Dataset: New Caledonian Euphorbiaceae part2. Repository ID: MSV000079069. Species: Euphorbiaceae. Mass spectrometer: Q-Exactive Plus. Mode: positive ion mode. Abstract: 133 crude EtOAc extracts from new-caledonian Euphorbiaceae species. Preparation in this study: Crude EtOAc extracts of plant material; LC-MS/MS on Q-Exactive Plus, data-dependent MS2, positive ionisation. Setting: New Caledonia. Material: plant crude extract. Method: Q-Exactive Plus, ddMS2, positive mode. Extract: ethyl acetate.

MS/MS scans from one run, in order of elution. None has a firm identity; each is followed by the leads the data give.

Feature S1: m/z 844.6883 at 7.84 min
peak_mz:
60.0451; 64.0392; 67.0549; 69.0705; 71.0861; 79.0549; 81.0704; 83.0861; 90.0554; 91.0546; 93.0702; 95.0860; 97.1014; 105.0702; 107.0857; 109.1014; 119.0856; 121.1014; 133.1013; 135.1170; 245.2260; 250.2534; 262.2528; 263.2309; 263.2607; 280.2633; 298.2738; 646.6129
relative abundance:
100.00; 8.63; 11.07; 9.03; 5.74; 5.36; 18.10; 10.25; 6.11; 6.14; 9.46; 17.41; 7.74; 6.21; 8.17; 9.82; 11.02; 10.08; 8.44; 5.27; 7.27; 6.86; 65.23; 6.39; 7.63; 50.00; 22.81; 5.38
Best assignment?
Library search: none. Formula: undetermined. Low-mass fragments fit 135.1170 C10H15+, 119.0856 C9H11+, 109.1014 C8H13+, 107.0857 C8H11+, 105.0702 C8H9+, 97.1014 C7H13+, 95.0860 C7H11+, 93.0702 C7H9+, 91.0546 C7H7+, 90.0554 C3H8NO2+, 83.0861 C6H11+, 81.0704 C6H9+, 79.0549 C6H7+, 71.0861 C5H11+, 69.0705 C5H9+, 67.0549 C5H7+, 60.0451 C2H6NO+.

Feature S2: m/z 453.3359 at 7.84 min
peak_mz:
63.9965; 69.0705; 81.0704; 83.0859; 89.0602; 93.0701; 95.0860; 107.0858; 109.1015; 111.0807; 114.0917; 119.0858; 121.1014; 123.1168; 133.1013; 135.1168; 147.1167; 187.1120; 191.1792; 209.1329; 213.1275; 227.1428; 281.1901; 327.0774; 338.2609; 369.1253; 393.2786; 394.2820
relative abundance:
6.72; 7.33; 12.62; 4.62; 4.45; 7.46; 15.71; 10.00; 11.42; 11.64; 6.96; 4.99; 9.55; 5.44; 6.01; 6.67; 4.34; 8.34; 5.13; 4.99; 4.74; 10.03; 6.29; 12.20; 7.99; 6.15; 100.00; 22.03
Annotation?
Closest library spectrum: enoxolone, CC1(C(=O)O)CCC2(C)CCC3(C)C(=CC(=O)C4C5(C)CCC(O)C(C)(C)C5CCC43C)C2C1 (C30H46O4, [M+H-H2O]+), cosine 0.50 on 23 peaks; too weak to name it. Formula: undetermined. Low-mass fragments fit 135.1168 C10H15+, 123.1168 C9H15+, 114.0917 C6H12NO+, 111.0807 C7H11O+, 109.1015 C8H13+, 107.0858 C8H11+, 95.0860 C7H11+, 93.0701 C7H9+, 81.0704 C6H9+, 69.0705 C5H9+.

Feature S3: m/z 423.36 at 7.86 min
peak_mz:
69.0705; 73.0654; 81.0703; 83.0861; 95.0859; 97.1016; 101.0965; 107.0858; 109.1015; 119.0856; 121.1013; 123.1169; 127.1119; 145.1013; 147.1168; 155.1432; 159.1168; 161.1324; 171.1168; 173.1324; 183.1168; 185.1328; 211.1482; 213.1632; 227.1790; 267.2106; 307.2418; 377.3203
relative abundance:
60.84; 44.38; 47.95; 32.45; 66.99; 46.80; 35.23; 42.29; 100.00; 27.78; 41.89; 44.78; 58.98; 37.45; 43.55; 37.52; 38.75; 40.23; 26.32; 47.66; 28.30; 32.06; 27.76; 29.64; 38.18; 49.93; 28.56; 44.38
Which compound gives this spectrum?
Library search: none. Formula: undetermined. Low-mass fragments fit 173.1324 C13H17+, 171.1168 C13H15+, 161.1324 C12H17+, 159.1168 C12H15+, 155.1432 C10H19O+, 147.1168 C11H15+, 145.1013 C11H13+, 127.1119 C8H15O+, 123.1169 C9H15+, 119.0856 C9H11+, 109.1015 C8H13+, 107.0858 C8H11+, 101.0965 C6H13O+, 97.1016 C7H13+, 95.0859 C7H11+, 83.0861 C6H11+, 81.0703 C6H9+, 73.0654 C4H9O+, 69.0705 C5H9+.

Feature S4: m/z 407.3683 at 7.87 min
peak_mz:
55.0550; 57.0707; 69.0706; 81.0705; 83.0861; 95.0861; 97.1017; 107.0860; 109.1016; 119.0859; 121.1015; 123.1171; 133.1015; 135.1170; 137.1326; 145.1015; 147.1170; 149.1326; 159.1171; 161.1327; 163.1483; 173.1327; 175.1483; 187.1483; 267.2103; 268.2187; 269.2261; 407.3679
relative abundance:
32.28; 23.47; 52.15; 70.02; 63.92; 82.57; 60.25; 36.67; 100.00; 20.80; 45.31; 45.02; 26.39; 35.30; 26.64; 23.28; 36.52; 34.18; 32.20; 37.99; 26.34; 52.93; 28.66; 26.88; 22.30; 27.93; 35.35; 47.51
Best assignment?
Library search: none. Formula: undetermined. Low-mass fragments fit 173.1327 C13H17+, 163.1483 C12H19+, 161.1327 C12H17+, 159.1171 C12H15+, 149.1326 C11H17+, 147.1170 C11H15+, 145.1015 C11H13+, 137.1326 C10H17+, 135.1170 C10H15+, 123.1171 C9H15+, 119.0859 C9H11+, 109.1016 C8H13+, 107.0860 C8H11+, 97.1017 C7H13+, 95.0861 C7H11+, 83.0861 C6H11+, 81.0705 C6H9+, 69.0706 C5H9+, 55.0550 C4H7+.

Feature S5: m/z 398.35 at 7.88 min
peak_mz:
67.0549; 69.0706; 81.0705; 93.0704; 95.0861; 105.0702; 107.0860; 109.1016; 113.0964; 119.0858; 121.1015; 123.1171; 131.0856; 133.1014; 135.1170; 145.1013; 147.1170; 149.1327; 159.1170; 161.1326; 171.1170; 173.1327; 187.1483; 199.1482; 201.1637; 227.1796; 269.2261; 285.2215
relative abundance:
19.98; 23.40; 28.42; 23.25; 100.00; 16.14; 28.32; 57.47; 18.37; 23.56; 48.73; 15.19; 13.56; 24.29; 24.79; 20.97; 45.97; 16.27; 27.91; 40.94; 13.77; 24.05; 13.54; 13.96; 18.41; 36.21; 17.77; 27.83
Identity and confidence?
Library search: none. Formula: undetermined. Low-mass fragments fit 173.1327 C13H17+, 171.1170 C13H15+, 161.1326 C12H17+, 159.1170 C12H15+, 149.1327 C11H17+, 147.1170 C11H15+, 145.1013 C11H13+, 135.1170 C10H15+, 131.0856 C10H11+, 123.1171 C9H15+, 119.0858 C9H11+, 113.0964 C7H13O+, 109.1016 C8H13+, 107.0860 C8H11+, 105.0702 C8H9+, 95.0861 C7H11+, 93.0704 C7H9+, 81.0705 C6H9+, 69.0706 C5H9+, 67.0549 C5H7+.

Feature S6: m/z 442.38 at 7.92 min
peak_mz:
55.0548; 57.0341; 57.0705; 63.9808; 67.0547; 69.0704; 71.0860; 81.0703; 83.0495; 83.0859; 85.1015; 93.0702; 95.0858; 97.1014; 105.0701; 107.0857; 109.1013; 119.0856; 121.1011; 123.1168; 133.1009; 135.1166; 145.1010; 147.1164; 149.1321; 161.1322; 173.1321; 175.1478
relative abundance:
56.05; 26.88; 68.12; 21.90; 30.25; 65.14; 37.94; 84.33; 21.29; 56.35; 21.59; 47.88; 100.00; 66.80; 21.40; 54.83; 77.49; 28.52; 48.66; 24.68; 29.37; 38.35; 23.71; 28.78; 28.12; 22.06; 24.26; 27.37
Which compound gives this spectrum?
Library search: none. Formula: undetermined. Low-mass fragments fit 145.1010 C11H13+, 135.1166 C10H15+, 123.1168 C9H15+, 119.0856 C9H11+, 109.1013 C8H13+, 107.0857 C8H11+, 105.0701 C8H9+, 97.1014 C7H13+, 95.0858 C7H11+, 93.0702 C7H9+, 85.1015 C6H13+, 83.0859 C6H11+, 83.0495 C5H7O+, 81.0703 C6H9+, 71.0860 C5H11+, 69.0704 C5H9+, 67.0547 C5H7+, 57.0705 C4H9+, 57.0341 C3H5O+, 55.0548 C4H7+.

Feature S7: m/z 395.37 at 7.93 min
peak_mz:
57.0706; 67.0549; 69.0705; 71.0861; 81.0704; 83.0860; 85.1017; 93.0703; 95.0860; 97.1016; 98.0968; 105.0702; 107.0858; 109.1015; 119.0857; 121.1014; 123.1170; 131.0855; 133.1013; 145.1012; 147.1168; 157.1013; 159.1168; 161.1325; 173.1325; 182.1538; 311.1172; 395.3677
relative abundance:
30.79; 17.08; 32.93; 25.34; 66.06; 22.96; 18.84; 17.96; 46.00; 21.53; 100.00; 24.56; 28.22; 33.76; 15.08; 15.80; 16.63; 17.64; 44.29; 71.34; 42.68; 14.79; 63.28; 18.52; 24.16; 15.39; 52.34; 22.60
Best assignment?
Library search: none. Formula: undetermined. Low-mass fragments fit 173.1325 C13H17+, 161.1325 C12H17+, 159.1168 C12H15+, 157.1013 C12H13+, 147.1168 C11H15+, 145.1012 C11H13+, 131.0855 C10H11+, 123.1170 C9H15+, 119.0857 C9H11+, 109.1015 C8H13+, 107.0858 C8H11+, 105.0702 C8H9+, 98.0968 C6H12N+, 97.1016 C7H13+, 95.0860 C7H11+, 93.0703 C7H9+, 85.1017 C6H13+, 83.0860 C6H11+, 81.0704 C6H9+, 71.0861 C5H11+, 69.0705 C5H9+, 67.0549 C5H7+, 57.0706 C4H9+.

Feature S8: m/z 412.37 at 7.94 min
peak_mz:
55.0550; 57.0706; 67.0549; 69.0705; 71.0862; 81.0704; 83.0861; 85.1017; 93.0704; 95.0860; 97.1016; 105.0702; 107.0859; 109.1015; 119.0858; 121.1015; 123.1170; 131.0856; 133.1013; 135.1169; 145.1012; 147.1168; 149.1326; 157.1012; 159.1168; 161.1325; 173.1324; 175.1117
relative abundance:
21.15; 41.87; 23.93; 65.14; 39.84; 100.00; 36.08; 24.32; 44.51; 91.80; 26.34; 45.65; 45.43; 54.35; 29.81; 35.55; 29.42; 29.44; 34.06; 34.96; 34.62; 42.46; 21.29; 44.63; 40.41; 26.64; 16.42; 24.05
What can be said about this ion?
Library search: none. Formula: undetermined. Low-mass fragments fit 173.1324 C13H17+, 161.1325 C12H17+, 159.1168 C12H15+, 157.1012 C12H13+, 149.1326 C11H17+, 147.1168 C11H15+, 145.1012 C11H13+, 135.1169 C10H15+, 131.0856 C10H11+, 123.1170 C9H15+, 119.0858 C9H11+, 109.1015 C8H13+, 107.0859 C8H11+, 105.0702 C8H9+, 97.1016 C7H13+, 95.0860 C7H11+, 93.0704 C7H9+, 85.1017 C6H13+, 83.0861 C6H11+, 81.0704 C6H9+, 71.0862 C5H11+, 69.0705 C5H9+, 67.0549 C5H7+, 57.0706 C4H9+, 55.0550 C4H7+.
